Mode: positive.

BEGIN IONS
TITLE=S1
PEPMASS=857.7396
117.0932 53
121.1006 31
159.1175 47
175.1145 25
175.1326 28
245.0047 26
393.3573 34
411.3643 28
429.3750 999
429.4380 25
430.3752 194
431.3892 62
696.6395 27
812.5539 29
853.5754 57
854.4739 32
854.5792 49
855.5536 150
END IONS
Tentative composition C58H97O4+. Likely class: Steroids and steroid derivatives. Retention time: 513 s.
Peak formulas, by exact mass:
- 159.1175 = C12H15+
- 429.3750 = C29H49O2+
- 431.3892 = C29H51O2+

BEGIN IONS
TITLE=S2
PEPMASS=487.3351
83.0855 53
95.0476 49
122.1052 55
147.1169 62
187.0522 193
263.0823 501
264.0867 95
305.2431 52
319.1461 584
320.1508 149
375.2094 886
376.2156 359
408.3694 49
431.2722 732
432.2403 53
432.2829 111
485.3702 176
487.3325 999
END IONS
Likely formula C30H47O3P ([M+H]+, ion C30H48O3P+). Likely class: Benzene and substituted derivatives. Retention time: 514 s.
Ranked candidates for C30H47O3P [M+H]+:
- CCP(=O)(Oc1ccc(C(C)(C)C)cc1C(C)(C)C)Oc1ccc(C(C)(C)C)cc1C(C)(C)C (in silico) 0.13
- bis(2,4-ditert-butylphenyl) ethyl phosphite, CCOP(Oc1ccc(C(C)(C)C)cc1C(C)(C)C)Oc1ccc(C(C)(C)C)cc1C(C)(C)C 0.06
- bis(2,4-ditert-butyl-6-methylphenyl) hydrogen phosphite, Cc1cc(C(C)(C)C)cc(C(C)(C)C)c1OP(O)Oc1c(C)cc(C(C)(C)C)cc1C(C)(C)C 0.04
- not listed 0.77
Peak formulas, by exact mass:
- 83.0855 = C6H11+
- 147.1169 = C11H15+
- 187.0522 = C8H12O3P+
- 319.1461 = C18H24O3P+
- 375.2094 = C22H32O3P+
- 431.2722 = C26H40O3P+ (loss of C4H8)
- 432.2829 = C26H41O3P+•
- 487.3325 = C30H48O3P+ precursor

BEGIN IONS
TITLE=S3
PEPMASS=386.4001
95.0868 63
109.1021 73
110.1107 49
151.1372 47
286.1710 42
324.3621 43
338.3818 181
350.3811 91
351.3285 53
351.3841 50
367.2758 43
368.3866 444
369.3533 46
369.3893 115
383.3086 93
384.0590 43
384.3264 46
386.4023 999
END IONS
Ion formula C24H52NO2+; adduct and structure open. Retention time: 450 s.

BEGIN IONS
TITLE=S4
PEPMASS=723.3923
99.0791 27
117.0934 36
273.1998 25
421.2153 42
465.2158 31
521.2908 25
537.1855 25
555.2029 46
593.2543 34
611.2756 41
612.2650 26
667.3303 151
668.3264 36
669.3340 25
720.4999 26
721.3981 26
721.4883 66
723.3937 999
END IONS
Precursor loses C4H8 to 667.3303. Retention time: 505 s.

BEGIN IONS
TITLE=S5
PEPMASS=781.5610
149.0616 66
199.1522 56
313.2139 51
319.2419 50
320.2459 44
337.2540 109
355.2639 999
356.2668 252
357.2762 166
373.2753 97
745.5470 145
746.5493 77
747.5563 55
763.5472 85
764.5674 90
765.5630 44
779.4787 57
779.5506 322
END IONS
Likely formula C48H76O8 ([M+H]+, ion C48H77O8+). Likely class: Steroids and steroid derivatives. Retention time: 447 s.
Peak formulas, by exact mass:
- 149.0616 = C9H9O2+
- 319.2419 = C24H31+
- 337.2540 = C24H33O+
- 355.2639 = C24H35O2+
- 373.2753 = C24H37O3+
- 745.5470 = C48H73O6+ (loss of 2 H2O)

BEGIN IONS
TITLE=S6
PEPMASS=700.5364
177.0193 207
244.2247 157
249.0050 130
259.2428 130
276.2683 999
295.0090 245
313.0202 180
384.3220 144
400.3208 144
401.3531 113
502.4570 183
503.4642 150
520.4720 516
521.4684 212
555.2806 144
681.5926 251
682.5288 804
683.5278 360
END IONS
Likely the lipid HexCer 33:2;O3 (C39H73NO9, [M+H]+). Retention time: 495 s.
Peak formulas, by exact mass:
- 177.0193 = C9H5O4+
- 259.2428 = C19H31+
- 276.2683 = C19H34N+
- 502.4570 = C37H58+•
- 503.4642 = C37H59+
- 520.4720 = C33H62NO3+
- 682.5288 = C39H72NO8+ (loss of H2O)

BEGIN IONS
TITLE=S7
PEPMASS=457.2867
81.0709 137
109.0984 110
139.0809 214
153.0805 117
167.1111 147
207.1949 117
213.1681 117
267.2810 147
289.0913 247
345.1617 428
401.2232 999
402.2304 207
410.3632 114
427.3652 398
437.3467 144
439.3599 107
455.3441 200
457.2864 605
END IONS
Precursor loses C4H8 to 401.2232. By mass alone: 81.0709 C6H9+. Retention time: 475 s.

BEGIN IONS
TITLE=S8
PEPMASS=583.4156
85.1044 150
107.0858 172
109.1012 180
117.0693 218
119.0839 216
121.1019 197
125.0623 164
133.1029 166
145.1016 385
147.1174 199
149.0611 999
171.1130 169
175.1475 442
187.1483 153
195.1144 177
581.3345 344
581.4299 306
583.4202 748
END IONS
Tentative composition C40H55O3+. Retention time: 477 s.

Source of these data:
Mass spectrometer: maXis
Run type: blank
Dataset: Danone fermentation study
Tags: fecal, fermentation, fermented foods
